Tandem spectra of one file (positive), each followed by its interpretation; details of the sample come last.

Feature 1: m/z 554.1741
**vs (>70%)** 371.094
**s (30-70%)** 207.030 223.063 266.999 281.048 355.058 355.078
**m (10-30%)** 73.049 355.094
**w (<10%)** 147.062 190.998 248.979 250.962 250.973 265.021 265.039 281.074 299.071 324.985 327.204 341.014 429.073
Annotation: Likely siloxane background ion. Confidence 0.95. Elutes at 2060 s.

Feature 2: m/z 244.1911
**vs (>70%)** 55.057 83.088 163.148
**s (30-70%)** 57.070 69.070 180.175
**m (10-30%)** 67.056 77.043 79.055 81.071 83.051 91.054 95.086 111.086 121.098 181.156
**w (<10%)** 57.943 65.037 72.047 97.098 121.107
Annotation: Ion formula C13H26NO3+; adduct and structure open. A better scan would help confirm this. Elutes at 2064 s.

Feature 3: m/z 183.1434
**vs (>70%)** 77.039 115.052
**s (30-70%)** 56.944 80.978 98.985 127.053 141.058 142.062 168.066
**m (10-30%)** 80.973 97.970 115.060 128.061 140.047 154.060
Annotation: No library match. No confident formula. Elutes at 2066 s.

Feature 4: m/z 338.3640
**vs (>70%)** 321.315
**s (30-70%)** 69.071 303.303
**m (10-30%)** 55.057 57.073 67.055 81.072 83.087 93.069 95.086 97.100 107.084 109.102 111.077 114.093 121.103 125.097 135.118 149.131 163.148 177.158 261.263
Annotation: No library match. No confident formula. Fragments with one fitting formula: 125.097 C8H13O+, 109.102 C8H13+, 95.086 C7H11+, 69.071 C5H9+, 67.055 C5H7+. Elutes at 2067 s.

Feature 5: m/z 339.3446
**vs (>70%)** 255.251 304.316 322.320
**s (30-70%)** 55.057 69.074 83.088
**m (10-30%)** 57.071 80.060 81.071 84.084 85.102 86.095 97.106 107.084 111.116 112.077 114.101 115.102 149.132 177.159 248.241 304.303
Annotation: Best ion formula, uncertain: C22H44NO+. The selected precursor is its M+1 isotope peak. Elutes at 2068 s.

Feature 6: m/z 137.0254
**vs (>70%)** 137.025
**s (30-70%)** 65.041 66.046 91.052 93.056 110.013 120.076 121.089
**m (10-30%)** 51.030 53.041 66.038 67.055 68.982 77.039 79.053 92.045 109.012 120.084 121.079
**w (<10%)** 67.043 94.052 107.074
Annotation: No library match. No confident formula. Fragments with one fitting formula: 77.039 C6H5+. Elutes at 2071 s.

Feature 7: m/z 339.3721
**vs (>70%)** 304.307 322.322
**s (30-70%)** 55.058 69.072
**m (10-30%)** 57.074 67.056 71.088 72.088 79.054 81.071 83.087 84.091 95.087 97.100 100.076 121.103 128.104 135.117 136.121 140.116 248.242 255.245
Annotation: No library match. No confident formula. Fragments with one fitting formula: 135.117 C10H15+, 100.076 C5H10NO+, 79.054 C6H7+. Elutes at 2071 s.

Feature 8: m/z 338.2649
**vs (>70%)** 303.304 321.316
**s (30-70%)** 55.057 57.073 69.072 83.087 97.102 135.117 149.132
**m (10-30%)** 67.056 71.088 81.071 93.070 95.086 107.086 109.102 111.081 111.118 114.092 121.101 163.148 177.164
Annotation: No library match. No confident formula. Fragments with one fitting formula: 135.117 C10H15+, 121.101 C9H13+, 114.092 C6H12NO+, 111.118 C8H15+, 111.081 C7H11O+, 109.102 C8H13+, 107.086 C8H11+, 97.102 C7H13+, 95.086 C7H11+, 93.070 C7H9+. Elutes at 2074 s.

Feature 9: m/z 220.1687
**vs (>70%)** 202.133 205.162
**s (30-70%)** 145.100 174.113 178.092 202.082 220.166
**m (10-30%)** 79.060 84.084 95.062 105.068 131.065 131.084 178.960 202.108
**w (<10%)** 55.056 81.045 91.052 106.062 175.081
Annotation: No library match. No confident formula. Elutes at 2074 s.

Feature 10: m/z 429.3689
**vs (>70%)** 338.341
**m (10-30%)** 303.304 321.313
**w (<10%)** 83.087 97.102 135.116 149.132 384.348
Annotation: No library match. Tentative formulas, best first: C24H49N2O4+ (score 0.42, explains 51%). Elutes at 2075 s.

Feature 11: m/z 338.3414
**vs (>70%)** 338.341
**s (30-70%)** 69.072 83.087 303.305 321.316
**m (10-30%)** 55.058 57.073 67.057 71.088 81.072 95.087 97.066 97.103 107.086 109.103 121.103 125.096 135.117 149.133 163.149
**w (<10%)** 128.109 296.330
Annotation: Ion formula C22H44NO+; adduct and structure open. A better scan would help confirm this. Elutes at 2077 s.

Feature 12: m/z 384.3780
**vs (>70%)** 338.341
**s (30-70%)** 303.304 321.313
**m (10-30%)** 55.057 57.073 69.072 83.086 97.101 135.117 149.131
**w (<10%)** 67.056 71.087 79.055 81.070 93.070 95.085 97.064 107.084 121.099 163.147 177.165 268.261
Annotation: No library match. No confident formula. Fragments with one fitting formula: 135.117 C10H15+, 97.101 C7H13+, 95.085 C7H11+, 93.070 C7H9+, 83.086 C6H11+, 81.070 C6H9+, 79.055 C6H7+. Elutes at 2078 s.

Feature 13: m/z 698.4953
**vs (>70%)** 681.475 [C42H65O7+ (loss of NH3)]
**m (10-30%)** 119.086 [C9H11+] 681.524
**w (<10%)** 91.057 129.063 413.321 425.312 425.340 453.348 545.375 547.399 551.498 681.417
Annotation: Best ion formula, uncertain: C42H68NO7+. Confidence 0.58. Elutes at 2080 s.
Structure candidates for C42H64O7 [M+NH4]+, most likely first: CCCCCCCCCCCCCCCCCC(=O)OCC(O)C1OC(c2ccc(C)c(C)c2)OC2COC(c3ccc(C)c(C)c3)OC21, p=0.14 | other, p=0.86

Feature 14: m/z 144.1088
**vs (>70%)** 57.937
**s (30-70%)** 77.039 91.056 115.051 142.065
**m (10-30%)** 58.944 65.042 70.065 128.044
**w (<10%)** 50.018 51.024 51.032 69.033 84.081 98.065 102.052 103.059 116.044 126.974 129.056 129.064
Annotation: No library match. No confident formula. Elutes at 2080 s.

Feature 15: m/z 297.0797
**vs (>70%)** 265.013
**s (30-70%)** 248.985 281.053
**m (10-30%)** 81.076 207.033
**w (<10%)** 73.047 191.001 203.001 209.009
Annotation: Likely siloxane background ion. Confidence 0.95. Elutes at 2082 s.

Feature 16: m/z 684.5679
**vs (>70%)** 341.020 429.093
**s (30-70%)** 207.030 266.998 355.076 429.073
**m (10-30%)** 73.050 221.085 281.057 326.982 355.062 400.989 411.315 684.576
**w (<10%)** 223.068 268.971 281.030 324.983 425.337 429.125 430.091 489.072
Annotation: Likely siloxane background ion. Confidence 0.95. Elutes at 2082 s.

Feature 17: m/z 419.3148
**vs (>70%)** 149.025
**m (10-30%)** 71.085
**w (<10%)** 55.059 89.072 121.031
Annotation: Ion C26H43O4+, likely [M+H]+ of C26H42O4; structure open. Elutes at 2085 s.

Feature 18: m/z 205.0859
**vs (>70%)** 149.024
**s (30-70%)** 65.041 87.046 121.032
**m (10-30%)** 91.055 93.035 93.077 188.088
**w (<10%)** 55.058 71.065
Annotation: Ion formula C12H13O3+; adduct and structure open. Much of the strong signal is not assigned to this ion. Elutes at 2086 s.

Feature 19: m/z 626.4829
**vs (>70%)** 283.264 [C18H35O2+]
**m (10-30%)** 609.468
**w (<10%)** 221.135
Annotation: Best ion formula, uncertain: C32H68NO10+. Confidence 0.51. Elutes at 2086 s.

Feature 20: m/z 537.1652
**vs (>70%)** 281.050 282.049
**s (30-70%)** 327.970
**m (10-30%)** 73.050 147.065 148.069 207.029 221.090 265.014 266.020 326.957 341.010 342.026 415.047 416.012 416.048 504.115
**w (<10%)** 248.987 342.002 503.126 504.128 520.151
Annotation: Likely siloxane background ion. Confidence 0.95. Elutes at 2090 s.

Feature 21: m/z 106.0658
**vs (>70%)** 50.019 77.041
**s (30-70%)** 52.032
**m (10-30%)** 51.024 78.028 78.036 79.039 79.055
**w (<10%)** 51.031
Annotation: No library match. No confident formula. Mass differences fit HCN to 79.055, C2H4 to 78.036. Fragments with one fitting formula: 79.055 C6H7+. Elutes at 2091 s.

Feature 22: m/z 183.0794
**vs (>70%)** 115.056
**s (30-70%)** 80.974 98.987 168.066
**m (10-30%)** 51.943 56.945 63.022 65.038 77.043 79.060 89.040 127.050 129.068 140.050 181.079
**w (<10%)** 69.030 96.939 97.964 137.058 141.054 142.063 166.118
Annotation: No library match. No confident formula. Fragments with one fitting formula: 65.038 C5H5+, 63.022 C5H3+. Elutes at 2091 s.

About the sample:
Source given for the study: vinegar
Acquired on: Agilent 5977B,  TripleTOF5600
Material: commercial vinegar
Project: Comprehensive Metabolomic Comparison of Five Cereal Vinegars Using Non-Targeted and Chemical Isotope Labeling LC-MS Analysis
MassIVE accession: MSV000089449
